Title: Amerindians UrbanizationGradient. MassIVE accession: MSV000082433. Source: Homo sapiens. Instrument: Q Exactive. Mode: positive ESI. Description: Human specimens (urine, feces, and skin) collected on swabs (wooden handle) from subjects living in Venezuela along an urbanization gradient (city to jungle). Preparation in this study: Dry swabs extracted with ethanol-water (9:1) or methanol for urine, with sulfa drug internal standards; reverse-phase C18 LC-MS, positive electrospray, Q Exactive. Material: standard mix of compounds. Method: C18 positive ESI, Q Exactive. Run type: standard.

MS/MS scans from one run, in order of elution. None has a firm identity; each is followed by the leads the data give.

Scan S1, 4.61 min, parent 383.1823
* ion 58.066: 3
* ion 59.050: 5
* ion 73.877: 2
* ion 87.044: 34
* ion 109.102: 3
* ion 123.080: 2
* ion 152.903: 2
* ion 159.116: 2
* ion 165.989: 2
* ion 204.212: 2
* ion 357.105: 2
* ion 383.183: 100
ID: Tentatively Tricyclodehydroisohumulone, C=C(C)C1CC23C(O)=C(C(=O)CC(C)C)C(=O)C2(O)C(=O)CC3C1(C)C (C21H28O5, [M+Na]+). This ion alone may not settle the call.
Peaks: 59.050 = C3H7O+ | 87.044 = C4H7O2+ | 109.102 = C8H13+ | 123.080 = C8H11O+ | 383.183 = precursor

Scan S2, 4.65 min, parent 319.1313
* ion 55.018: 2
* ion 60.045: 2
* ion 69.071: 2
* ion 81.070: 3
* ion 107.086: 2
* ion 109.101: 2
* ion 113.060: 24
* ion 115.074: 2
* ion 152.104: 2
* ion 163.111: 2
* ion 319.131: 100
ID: Small ions: 113.060 C6H9O2+, 109.101 C8H13+, 107.086 C8H11+, 81.070 C6H9+, 69.071 C5H9+, 60.045 C2H6NO+, 55.018 C3H3O+.

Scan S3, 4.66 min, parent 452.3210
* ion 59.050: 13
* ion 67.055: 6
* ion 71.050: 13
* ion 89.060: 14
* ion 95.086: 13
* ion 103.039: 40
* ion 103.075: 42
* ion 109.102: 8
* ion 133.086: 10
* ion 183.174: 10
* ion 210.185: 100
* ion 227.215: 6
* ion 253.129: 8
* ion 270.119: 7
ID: Small ions: 133.086 C6H13O3+, 109.102 C8H13+, 103.039 C4H7O3+, 95.086 C7H11+, 89.060 C4H9O2+, 71.050 C4H7O+, 67.055 C5H7+, 59.050 C3H7O+. Formula candidates: C22H46NO8+ 0.47.
